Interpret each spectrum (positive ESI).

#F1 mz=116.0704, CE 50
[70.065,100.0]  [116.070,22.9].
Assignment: Likely Proline, O=C(O)C1CCCN1 (C5H9NO2, [M+H]+). Likely class: Carboxylic acids and derivatives. A better scan would help confirm this. Estimated probability 0.84. Retention time: 3.8 min.
Ranked candidates for C5H9NO2 [M+H]+: 0.84 Proline, O=C(O)C1CCCN1; 0.16 something else
Fragment ions: 70.065 C4H8N+ pyrrolinium (proline/pyrrolidine immonium); 116.070 precursor

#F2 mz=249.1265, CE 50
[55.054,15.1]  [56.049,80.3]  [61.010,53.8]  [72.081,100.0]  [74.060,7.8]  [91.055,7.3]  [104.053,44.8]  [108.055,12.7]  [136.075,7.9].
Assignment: Fragments with one fitting formula: 91.055 C7H7+, 74.060 C3H8NO+, 72.081 C4H10N+, 56.049 C3H6N+, 55.054 C4H7+. No confident formula. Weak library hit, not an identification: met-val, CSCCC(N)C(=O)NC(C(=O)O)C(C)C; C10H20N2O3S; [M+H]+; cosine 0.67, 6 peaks. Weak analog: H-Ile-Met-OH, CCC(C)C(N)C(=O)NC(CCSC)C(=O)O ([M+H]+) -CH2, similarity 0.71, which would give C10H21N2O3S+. Retention time: 3.9 min.

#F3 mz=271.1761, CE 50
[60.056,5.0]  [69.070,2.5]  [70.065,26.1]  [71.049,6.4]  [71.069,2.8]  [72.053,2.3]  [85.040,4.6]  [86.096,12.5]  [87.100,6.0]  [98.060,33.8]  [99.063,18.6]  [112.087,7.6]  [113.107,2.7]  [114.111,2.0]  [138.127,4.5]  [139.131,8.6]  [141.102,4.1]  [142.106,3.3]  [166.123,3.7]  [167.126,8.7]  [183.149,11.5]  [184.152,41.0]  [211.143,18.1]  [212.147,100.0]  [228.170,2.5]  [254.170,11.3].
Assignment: Ion formula probably C12H23N4O3+. Another ion of the same compound would help confirm this. The spectrum may be mixed. Retention time: 3.9 min.

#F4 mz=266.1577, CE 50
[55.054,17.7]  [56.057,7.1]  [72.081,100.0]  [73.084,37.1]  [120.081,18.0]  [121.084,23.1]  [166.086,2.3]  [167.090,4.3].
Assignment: Likely Valylphenylalanine, CC(C)C(N)C(=O)NC(Cc1ccccc1)C(=O)O or a close isomer (C14H20N2O3, [M+H]+). Likely class: Carboxylic acids and derivatives. The selected precursor is its M+1 isotope peak. Estimated probability 0.72. Retention time: 4.0 min.

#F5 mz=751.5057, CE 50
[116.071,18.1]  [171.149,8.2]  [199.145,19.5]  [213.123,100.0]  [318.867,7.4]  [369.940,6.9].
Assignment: Fragments with one fitting formula: 171.149 C9H19N2O+, 116.071 C5H10NO2+. No confident formula. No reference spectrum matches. Retention time: 4.1 min.

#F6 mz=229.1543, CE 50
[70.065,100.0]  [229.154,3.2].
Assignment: Ion C11H21N2O3+, likely [M+H]+ of C11H20N2O3; structure open. Likely class: Carboxylic acids and derivatives. A better scan would help confirm this. Estimated probability 0.73. Retention time: 4.2 min.
Fragment ions: 70.065 C4H8N+; 229.154 precursor

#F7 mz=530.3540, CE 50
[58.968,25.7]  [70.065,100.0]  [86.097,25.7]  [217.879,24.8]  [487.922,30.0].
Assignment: Fragments with one fitting formula: 86.097 C5H12N+, 70.065 C4H8N+. Commonly read as 86.097 (leucine or isoleucine immonium), 70.065 (proline immonium), though other structures fit. No confident formula. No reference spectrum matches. Retention time: 4.3 min.

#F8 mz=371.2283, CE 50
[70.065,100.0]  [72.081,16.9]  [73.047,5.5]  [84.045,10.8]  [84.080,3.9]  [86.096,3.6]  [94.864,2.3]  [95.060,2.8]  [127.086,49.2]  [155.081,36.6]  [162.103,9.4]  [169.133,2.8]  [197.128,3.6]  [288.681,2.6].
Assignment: Fragments with one fitting formula: 162.103 C9H12N3+, 155.081 C7H11N2O2+, 127.086 C6H11N2O+, 84.045 C4H6NO+, 72.081 C4H10N+, 70.065 C4H8N+. Commonly read as 70.065 (proline immonium), though other structures fit. No confident formula. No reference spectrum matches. Retention time: 4.4 min.

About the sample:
Mass spectrometer: Thermo Orbitrap Exploris 240
Run type: pooled QC
Sample metadata: material: Bacterial cells
Data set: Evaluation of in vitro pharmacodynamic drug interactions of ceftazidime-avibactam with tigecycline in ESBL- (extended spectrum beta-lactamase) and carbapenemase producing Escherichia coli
